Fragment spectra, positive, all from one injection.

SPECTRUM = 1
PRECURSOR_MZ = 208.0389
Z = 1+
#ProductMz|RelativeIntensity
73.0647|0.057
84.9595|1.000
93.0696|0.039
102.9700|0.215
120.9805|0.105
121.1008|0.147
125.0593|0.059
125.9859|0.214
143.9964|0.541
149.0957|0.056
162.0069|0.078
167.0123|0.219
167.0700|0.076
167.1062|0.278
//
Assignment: Likely inorganic or metal-containing ion. This scan alone may not settle the call. (p = 0.78). RT 352 s.

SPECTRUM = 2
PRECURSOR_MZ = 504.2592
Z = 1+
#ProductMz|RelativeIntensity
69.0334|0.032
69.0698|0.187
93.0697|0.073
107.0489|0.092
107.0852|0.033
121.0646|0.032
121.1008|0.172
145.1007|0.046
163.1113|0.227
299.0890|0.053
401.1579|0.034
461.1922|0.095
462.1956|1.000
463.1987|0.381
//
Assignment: By mass alone: 163.1113 C11H15O+, 121.1008 C9H13+, 107.0489 C7H7O+, 93.0697 C7H9+, 69.0698 C5H9+. Formula: undetermined. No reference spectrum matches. RT 353 s.

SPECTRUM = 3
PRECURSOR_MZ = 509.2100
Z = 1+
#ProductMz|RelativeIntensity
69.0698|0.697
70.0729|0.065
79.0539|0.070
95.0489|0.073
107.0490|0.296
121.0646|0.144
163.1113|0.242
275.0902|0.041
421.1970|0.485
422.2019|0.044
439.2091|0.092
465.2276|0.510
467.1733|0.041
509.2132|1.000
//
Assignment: By mass alone: 163.1113 C11H15O+, 121.0646 C8H9O+, 107.0490 C7H7O+, 95.0489 C6H7O+, 69.0698 C5H9+. Formula: undetermined. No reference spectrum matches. RT 359 s.

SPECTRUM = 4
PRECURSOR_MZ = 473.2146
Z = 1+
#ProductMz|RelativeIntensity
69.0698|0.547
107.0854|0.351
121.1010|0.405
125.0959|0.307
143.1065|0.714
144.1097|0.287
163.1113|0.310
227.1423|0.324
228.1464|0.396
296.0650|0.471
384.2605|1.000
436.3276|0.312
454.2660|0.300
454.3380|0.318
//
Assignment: Ion formula probably C26H33O8+. This scan alone may not settle the call. (p = 0.77). RT 359 s.

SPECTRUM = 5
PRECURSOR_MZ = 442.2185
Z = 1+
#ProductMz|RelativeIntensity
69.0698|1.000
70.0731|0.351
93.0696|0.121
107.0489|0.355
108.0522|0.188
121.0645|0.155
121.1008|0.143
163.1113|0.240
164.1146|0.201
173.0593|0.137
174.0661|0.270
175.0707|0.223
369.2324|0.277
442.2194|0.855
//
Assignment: By mass alone: 163.1113 C11H15O+, 121.1008 C9H13+, 121.0645 C8H9O+, 107.0489 C7H7O+, 69.0698 C5H9+. Formula: undetermined. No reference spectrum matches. RT 365 s.

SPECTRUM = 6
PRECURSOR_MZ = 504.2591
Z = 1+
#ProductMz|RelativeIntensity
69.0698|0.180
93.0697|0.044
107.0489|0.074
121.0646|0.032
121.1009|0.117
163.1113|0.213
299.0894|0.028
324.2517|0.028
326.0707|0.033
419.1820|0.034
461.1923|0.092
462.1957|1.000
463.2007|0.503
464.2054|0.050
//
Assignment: Ion formula probably C27H38NO8+. Another ion of the same compound would help confirm this. Some main peaks are unassigned, so the spectrum may be mixed. RT 370 s.

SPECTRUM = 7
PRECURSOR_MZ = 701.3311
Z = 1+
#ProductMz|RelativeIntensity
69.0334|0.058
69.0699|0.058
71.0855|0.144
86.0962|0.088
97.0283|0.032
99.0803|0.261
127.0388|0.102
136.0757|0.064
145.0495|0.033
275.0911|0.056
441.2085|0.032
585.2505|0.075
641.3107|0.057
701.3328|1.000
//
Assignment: Mass differences fit C2H4O2 to 641.3107. By mass alone: 136.0757 C8H10NO+, 127.0388 C6H7O3+, 99.0803 C6H11O+, 86.0962 C5H12N+, 71.0855 C5H11+. Formula: undetermined. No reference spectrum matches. RT 374 s.

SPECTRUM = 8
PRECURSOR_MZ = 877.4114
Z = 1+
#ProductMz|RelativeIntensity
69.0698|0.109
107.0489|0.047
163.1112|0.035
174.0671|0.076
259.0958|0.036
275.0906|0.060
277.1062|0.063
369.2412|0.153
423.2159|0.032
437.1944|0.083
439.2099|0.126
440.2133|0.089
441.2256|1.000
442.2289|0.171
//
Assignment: Ion formula probably C52H61O12+. Another ion of the same compound would help confirm this. (p = 0.69). RT 377 s.

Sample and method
Study organism: Alternaria
Mass spectrometer: Q Exactive
Method: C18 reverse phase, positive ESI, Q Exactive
Extract: ethyl acetate
Dataset: Chemical and Genetic Fungal Diversity
Tags: LCMS, ALTERNARIA
